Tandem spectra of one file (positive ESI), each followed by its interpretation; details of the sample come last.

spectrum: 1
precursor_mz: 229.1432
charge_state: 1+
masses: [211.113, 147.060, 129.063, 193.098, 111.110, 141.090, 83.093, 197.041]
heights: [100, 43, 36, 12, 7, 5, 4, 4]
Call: Composition C12H21O4+; not identified further. A better scan would help confirm this. Some main peaks are unassigned, so the spectrum may be mixed. Retention 0.5 min.

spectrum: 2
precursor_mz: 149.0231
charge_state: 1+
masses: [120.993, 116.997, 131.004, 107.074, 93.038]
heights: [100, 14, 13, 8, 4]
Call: Losses from the precursor: CH4O to 116.997. Tentative composition C8H5O3+. A better scan would help confirm this. Retention 0.5 min.

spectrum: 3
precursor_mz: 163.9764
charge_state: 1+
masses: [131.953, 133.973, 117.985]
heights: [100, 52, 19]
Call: Reads as inorganic or metal-containing ion. A better scan would help confirm this. Retention 0.5 min.

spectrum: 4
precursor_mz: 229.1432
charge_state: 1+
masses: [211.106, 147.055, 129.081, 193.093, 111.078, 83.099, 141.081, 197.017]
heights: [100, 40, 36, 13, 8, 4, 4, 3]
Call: Tentative composition C12H21O4+. A better scan would help confirm this. Some main peaks are unassigned, so the spectrum may be mixed. Retention 0.5 min.

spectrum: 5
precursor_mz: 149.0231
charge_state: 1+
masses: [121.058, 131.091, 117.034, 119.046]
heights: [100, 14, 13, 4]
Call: Tentative composition C8H5O3+. A better scan would help confirm this. Some main peaks are unassigned, so the spectrum may be mixed. Retention 0.5 min.

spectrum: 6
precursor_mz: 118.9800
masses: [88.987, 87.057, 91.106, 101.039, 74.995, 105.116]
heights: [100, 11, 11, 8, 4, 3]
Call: Reads as inorganic or metal-containing ion. A better scan would help confirm this. Retention 0.5 min.

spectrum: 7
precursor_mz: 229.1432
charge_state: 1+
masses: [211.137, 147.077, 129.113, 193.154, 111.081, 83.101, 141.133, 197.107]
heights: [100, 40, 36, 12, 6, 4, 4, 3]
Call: Tentative composition C12H21O4+. A better scan would help confirm this. Some main peaks are unassigned, so the spectrum may be mixed. Retention 0.5 min.

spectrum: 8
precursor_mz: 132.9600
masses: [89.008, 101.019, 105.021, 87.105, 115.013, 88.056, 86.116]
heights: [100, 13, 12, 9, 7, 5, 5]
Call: Reads as inorganic or metal-containing ion. A better scan would help confirm this. Retention 0.5 min.

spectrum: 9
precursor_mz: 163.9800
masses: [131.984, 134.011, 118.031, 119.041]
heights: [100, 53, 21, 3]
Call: Reads as inorganic or metal-containing ion. A better scan would help confirm this. Retention 0.5 min.

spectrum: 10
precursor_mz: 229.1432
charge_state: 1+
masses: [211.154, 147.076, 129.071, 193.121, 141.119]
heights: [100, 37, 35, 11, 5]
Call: Losses from the precursor: 2 H2O to 193.121. Tentative composition C12H21O4+. A better scan would help confirm this. Some main peaks are unassigned, so the spectrum may be mixed. Retention 0.5 min.

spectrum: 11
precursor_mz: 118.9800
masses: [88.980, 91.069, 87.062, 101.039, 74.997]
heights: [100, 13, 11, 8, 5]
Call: Reads as inorganic or metal-containing ion. A better scan would help confirm this. Retention 0.5 min.

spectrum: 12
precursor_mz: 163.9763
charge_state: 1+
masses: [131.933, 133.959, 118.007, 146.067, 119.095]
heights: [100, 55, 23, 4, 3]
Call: Reads as inorganic or metal-containing ion. A better scan would help confirm this. Retention 0.5 min.

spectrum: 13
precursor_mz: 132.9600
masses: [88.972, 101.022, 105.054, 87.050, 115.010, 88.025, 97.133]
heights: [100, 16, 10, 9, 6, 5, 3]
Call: Reads as inorganic or metal-containing ion. Retention 0.5 min.

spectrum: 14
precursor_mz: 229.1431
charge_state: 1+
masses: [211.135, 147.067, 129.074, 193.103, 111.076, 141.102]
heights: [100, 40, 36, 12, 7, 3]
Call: Tentative composition C12H21O4+. A better scan would help confirm this. Retention 0.6 min.

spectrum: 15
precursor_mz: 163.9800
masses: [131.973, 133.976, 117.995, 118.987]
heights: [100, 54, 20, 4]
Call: Reads as inorganic or metal-containing ion. A better scan would help confirm this. Retention 0.6 min.

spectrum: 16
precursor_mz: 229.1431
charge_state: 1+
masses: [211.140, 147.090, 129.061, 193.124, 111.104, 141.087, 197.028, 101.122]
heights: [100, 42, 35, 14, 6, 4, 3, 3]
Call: Composition C12H21O4+; not identified further. A better scan would help confirm this. Some main peaks are unassigned, so the spectrum may be mixed. Retention 0.6 min.

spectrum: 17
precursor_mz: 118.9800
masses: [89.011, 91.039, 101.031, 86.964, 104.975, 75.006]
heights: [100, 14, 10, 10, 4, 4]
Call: Reads as inorganic or metal-containing ion. A better scan would help confirm this. Retention 0.6 min.

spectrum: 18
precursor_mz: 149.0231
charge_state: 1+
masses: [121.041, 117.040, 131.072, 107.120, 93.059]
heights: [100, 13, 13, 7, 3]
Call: Tentative composition C8H5O3+. A better scan would help confirm this. Some main peaks are unassigned, so the spectrum may be mixed. Retention 0.6 min.

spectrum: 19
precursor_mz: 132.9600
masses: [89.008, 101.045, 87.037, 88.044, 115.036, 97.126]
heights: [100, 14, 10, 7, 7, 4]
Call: Reads as inorganic or metal-containing ion. A better scan would help confirm this. Retention 0.6 min.

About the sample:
Sample origin: Homo sapiens
Instrument: LTQ Orbitrap Velos (Thermo Scientific)
Material: maternal plasma
Title: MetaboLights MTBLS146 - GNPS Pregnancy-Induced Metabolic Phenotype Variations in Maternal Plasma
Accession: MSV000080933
